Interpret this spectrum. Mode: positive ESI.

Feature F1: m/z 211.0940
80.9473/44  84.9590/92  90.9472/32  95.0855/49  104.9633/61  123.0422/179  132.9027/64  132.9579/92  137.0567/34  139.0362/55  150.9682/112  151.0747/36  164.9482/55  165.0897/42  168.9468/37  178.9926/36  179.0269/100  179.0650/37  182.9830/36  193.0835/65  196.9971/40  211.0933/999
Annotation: Best ion formula, uncertain: C9H16NaO4+. The call may need more than this one scan. Elutes at 6.8 min.

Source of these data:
Source: Mus musculus
Acquired on: Q Exactive HF
Study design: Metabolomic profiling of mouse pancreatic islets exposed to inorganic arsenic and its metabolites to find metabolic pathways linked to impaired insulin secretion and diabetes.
Material: pancreatic islets
Data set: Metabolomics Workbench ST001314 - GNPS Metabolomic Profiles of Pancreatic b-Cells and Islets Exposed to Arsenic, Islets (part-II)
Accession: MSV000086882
